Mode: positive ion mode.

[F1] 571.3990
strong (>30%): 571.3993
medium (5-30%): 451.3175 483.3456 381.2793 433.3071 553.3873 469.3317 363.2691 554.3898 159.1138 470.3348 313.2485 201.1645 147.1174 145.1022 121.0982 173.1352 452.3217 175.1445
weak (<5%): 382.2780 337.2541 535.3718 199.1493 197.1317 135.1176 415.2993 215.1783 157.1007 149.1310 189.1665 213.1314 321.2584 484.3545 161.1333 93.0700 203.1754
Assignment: Tentative composition C35H55O6+. This scan alone may not settle the call. RT 7.2 min.

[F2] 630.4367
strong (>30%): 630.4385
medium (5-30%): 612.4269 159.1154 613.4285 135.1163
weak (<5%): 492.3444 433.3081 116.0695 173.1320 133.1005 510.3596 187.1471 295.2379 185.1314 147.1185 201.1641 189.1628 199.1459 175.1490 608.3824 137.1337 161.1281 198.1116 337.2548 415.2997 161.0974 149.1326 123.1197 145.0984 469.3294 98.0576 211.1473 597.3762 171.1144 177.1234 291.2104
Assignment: Tentative formulas, best first: C32H65NNaO7S+ (88% of fragment height). Neutral losses: H2O to 612.4269. Fragments with one fitting formula: 173.1320 C13H17+, 149.1326 C11H17+, 135.1163 C10H15+, 116.0695 C5H10NO2+. RT 7.3 min.

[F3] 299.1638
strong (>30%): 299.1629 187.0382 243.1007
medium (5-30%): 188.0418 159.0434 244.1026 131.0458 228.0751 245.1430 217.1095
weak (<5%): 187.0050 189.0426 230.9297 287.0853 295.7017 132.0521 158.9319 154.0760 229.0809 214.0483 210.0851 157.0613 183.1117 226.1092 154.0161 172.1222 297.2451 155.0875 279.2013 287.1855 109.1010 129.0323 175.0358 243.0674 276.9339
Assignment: Likely formula C19H22O3 ([M+H]+, ion C19H23O3+). This scan alone may not settle the call. RT 7.3 min.
Ranked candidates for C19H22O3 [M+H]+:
  7-hydroxy-6,8-bis(3-methylbut-2-enyl)chromen-2-one, CC(C)=CCc1cc2ccc(=O)oc2c(CC=C(C)C)c1O 15%
  Balsamiferone, CC(C)=CCc1cc2cc(CC=C(C)C)c(=O)oc2cc1O 5%
  other 80%

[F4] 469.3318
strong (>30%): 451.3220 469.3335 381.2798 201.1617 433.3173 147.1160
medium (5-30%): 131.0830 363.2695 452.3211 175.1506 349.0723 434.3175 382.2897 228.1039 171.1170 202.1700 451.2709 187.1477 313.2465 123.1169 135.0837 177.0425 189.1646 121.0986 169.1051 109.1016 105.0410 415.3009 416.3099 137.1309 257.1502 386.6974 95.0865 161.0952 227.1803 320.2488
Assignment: Tentative composition C30H45O4+. RT 7.3 min.

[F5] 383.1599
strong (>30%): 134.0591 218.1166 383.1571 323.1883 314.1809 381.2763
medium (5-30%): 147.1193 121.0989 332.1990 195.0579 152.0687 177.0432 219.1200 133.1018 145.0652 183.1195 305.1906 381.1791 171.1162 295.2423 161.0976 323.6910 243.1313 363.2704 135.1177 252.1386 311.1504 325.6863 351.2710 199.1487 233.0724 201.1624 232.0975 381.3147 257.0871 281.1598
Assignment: Likely formula C21H22N2O5 ([M+H]+, ion C21H23N2O5+). This scan alone may not settle the call. RT 7.3 min.

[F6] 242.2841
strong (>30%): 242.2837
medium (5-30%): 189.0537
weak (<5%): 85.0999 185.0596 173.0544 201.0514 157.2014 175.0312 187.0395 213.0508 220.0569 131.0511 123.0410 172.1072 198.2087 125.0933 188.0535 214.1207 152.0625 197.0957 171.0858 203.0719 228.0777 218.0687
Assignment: Tentative composition C16H36N+. RT 7.3 min.

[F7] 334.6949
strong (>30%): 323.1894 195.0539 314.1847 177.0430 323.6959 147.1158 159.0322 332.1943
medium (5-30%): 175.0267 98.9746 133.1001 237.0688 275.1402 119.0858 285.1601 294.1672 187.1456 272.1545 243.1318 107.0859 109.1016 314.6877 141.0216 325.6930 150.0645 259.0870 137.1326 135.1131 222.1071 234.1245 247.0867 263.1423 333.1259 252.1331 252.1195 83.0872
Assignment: Neutral losses: HF to 314.6877. Fragments with one fitting formula: 119.0858 C9H11+, 109.1016 C8H13+, 107.0859 C8H11+. RT 7.3 min.

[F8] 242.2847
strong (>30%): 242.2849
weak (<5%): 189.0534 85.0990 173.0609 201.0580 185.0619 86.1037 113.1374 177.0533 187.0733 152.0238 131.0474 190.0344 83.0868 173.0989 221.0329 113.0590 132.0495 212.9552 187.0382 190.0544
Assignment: Tentative composition C16H36N+. RT 7.3 min.

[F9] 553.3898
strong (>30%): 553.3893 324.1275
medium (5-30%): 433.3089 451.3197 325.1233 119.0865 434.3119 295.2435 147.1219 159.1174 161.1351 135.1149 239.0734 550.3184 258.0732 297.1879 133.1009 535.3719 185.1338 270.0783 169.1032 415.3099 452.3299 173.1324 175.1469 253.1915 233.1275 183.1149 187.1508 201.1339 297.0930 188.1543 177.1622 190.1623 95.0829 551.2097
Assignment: Tentative composition C35H53O5+. RT 7.3 min.

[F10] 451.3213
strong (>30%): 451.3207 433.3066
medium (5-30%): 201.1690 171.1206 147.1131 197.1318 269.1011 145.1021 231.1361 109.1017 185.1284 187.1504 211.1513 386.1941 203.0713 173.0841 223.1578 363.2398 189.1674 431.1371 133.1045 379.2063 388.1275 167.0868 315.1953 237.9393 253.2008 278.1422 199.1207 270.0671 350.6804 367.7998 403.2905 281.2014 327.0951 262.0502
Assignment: Fragments: 433.3066 C30H41O2+, 231.1361 C15H19O2+, 203.0713 C12H11O3+, 197.1318 C15H17+, 145.1021 C11H13+, 109.1017 C8H13+. Tentative composition C30H43O3+. RT 7.4 min.

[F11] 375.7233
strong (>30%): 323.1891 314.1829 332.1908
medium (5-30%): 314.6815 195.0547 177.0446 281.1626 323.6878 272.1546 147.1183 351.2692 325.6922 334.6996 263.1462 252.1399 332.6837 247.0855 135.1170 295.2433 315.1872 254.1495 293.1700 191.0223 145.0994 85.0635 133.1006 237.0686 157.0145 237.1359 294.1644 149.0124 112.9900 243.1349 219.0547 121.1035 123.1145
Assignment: Fragments with one fitting formula: 135.1170 C10H15+. RT 7.4 min.

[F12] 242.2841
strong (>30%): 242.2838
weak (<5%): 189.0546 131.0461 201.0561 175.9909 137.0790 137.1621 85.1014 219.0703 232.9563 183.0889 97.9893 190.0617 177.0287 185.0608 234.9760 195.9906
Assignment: Tentative composition C16H36N+. RT 7.4 min.

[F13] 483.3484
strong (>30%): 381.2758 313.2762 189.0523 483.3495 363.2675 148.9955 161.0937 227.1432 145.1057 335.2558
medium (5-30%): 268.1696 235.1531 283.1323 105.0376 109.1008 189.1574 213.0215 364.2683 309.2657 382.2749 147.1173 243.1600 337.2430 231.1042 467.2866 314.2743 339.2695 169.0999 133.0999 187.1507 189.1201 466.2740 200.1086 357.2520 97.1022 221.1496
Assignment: The ion is C31H47O4+. This scan alone may not settle the call. RT 7.4 min.

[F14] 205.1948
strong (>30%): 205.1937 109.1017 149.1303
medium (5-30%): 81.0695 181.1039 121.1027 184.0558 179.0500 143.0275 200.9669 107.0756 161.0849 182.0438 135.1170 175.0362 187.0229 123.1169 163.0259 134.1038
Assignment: Fragment formulas: 109.1017 C8H13+, 81.0695 C6H9+. The ion is C15H25+. RT 7.4 min.

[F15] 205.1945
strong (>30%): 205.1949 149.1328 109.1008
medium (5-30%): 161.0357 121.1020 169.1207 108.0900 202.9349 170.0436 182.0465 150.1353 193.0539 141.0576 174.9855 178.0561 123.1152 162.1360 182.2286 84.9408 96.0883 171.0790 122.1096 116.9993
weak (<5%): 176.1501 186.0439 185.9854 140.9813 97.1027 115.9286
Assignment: Peaks explained: 149.1328 C11H17+, 123.1152 C9H15+, 121.1020 C9H13+, 109.1008 C8H13+. The ion is C15H25+. RT 7.4 min.

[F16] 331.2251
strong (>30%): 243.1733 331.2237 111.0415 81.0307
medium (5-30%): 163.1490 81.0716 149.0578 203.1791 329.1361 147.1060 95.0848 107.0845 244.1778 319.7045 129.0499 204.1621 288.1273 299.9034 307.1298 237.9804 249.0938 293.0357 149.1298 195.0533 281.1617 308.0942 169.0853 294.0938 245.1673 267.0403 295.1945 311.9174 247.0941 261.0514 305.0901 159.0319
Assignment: Tentative composition C19H32NaO3+. Likely class: Prenol lipids. This scan alone may not settle the call. RT 7.5 min.
Ranked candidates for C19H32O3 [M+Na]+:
  CC1=CC2C(CC1OC(=O)C(C)C)C(C)CCC2C(C)(C)O 14%
  other 86%

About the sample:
Species: Citrus sinensis
Instrument: maXis 4G
Preparation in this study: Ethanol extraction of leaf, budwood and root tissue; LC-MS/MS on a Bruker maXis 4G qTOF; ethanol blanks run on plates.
Disease rating: 2
Material: Roots
Health: Survivor
Setting: orchard grove
Extract: ethanol
Genotype: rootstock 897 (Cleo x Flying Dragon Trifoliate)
Strain: Ruby Red scion
Project: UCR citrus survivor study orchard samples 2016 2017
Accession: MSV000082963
